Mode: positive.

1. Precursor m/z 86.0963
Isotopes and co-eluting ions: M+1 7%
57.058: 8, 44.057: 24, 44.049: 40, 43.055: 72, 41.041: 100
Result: Likely formula C5H11N ([M+H]+, ion C5H12N+). Some main peaks are unassigned, so the spectrum may be mixed. tR 253 s.

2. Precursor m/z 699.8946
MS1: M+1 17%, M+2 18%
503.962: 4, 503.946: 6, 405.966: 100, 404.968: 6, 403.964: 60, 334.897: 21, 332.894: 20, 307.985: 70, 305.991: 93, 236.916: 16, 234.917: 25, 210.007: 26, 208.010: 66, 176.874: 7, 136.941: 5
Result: Likely inorganic or metal-containing ion. Estimated probability 0.80. tR 254 s.

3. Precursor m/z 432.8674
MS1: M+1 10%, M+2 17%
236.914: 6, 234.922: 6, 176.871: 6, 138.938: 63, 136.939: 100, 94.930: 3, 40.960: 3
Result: Likely inorganic or metal-containing ion. Estimated probability 0.80. tR 255 s.

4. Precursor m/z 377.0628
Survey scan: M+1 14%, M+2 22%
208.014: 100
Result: Tentative formulas, best first: C16H13N2O9+ (78% of fragment height). tR 256 s.

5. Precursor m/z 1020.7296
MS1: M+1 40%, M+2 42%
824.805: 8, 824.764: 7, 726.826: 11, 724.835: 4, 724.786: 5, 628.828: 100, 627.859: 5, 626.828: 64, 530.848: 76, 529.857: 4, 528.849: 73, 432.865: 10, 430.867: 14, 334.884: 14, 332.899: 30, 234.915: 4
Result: Probably not a sample metabolite as such: salt cluster ion, C11H6O20F15P2Na6K2+. Estimated probability 0.75. tR 258 s.

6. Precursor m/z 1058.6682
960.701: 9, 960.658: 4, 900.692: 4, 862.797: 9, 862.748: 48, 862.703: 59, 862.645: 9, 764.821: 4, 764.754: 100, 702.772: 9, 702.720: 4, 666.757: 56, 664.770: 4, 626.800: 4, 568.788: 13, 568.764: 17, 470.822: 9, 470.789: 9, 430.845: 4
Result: Best ion formula, uncertain: C53H93N7NaO13+. Some main peaks are unassigned, so the spectrum may be mixed. tR 258 s.

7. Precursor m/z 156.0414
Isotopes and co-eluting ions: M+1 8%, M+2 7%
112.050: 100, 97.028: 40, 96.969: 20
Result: Likely formula C5H5N3O3 ([M+H]+, ion C5H6N3O3+). This scan alone may not settle the call. Estimated probability 0.73. tR 261 s.
Peak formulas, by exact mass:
- 112.050 = C4H6N3O+ (loss of CO2)

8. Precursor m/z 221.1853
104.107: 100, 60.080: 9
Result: Low-mass fragments fit 104.107 C5H14NO+, 60.080 C3H10N+. Tentative formulas, best first: C10H25N2O3+ (84% of fragment height). tR 262 s.

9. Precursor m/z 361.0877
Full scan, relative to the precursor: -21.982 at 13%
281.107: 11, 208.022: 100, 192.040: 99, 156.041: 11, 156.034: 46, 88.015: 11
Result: Tentative formulas, best first: C14H21N2O5S2+ (100% of fragment height). tR 262 s.

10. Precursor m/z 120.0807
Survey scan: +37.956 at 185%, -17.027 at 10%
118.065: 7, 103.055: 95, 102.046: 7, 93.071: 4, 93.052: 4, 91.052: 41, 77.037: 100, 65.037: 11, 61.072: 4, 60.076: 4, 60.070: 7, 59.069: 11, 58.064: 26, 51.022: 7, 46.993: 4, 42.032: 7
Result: The ion is C8H10N+. This scan alone may not settle the call. Some main peaks are unassigned, so the spectrum may be mixed. tR 263 s.

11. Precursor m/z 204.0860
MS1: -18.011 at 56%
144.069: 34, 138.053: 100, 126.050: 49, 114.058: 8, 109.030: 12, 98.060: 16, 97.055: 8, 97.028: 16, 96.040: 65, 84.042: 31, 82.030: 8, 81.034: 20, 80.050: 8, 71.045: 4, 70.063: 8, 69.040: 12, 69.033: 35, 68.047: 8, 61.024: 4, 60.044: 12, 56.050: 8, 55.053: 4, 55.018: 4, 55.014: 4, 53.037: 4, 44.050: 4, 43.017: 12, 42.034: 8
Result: [M+H-H2O]+ of C8H15NO6; a weak lead is N-acetylglucosamine, CC(=O)NC1C(O)OC(CO)C(O)C1O or something close to it. Class: Organooxygen compounds. This scan alone may not settle the call. Estimated probability 0.69. tR 264 s.
Peak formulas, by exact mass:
- 42.034 = C2H4N+
- 43.017 = C2H3O+
- 44.050 = C2H6N+
- 53.037 = C4H5+
- 55.018 = C3H3O+
- 55.053 = C4H7+
- 56.050 = C3H6N+
- 60.044 = C2H6NO+
- 69.033 = C4H5O+
- 80.050 = C5H6N+
- 81.034 = C5H5O+
- 97.028 = C5H5O2+
- 98.060 = C5H8NO+
Ranked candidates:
- 26% N-acetylglucosamine, CC(=O)NC1C(O)OC(CO)C(O)C1O as [M+H-H2O]+
- 11% N-Acetyl-D-Mannosamine, CC(=O)NC(C=O)C(O)C(O)C(O)CO as [M+H-H2O]+
- 9% CC(=O)NC1C2OCC(O2)C(O)C1O as [M+H]+
- 4% CC(=O)NC1C(O)C(O)OC(CO)C1O as [M+H-H2O]+
- 50% other

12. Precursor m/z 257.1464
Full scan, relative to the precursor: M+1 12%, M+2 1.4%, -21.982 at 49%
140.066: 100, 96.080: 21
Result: The ion is C10H22N2NaO4+. This scan alone may not settle the call. Some main peaks are unassigned, so the spectrum may be mixed. tR 264 s.

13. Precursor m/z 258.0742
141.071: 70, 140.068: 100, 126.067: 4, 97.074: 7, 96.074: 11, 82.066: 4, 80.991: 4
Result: Best ion formula, uncertain: C9H17KNO5+. This ion alone may not settle the call. Some main peaks are unassigned, so the spectrum may be mixed. The spectrum may be mixed. tR 264 s.

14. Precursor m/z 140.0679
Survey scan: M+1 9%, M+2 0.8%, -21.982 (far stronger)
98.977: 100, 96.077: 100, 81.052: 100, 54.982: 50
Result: The ion is C5H11NNaO2+. May be an in-source fragment. Some main peaks are unassigned, so the spectrum may be mixed. tR 265 s.

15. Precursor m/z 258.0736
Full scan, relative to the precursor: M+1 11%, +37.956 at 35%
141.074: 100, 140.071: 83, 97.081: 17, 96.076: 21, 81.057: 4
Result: The ion is C9H17KNO5+. This ion alone may not settle the call. Some main peaks are unassigned, so the spectrum may be mixed. tR 265 s.

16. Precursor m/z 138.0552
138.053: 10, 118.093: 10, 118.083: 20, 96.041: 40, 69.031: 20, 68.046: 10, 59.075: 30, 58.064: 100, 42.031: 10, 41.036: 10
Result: The ion is C7H8NO2+. This scan alone may not settle the call. Some main peaks are unassigned, so the spectrum may be mixed. tR 266 s.

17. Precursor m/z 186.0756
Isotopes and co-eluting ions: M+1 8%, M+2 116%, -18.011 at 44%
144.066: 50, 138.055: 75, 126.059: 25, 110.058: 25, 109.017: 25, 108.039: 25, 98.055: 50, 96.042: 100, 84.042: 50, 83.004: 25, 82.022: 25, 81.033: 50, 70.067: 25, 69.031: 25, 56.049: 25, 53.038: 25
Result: The ion is C8H12NO4+. This ion alone may not settle the call. tR 266 s.

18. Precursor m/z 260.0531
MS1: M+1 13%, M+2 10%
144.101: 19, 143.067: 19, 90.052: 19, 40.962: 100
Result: Best ion formula, uncertain: C8H15KNO6+. This ion alone may not settle the call. Some main peaks are unassigned, so the spectrum may be mixed. tR 266 s.

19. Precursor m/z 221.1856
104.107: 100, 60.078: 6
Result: Low-mass fragments fit 104.107 C5H14NO+. Tentative formulas, best first: C10H25N2O3+ (54% of fragment height). The spectrum may be mixed. tR 266 s.

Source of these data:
Source: Homo sapiens
Instrument: ABI Sciex 6600 TripleTOF
Strain: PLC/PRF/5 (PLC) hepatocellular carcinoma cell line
Material: Cultured cells
Genotype: wild type
Run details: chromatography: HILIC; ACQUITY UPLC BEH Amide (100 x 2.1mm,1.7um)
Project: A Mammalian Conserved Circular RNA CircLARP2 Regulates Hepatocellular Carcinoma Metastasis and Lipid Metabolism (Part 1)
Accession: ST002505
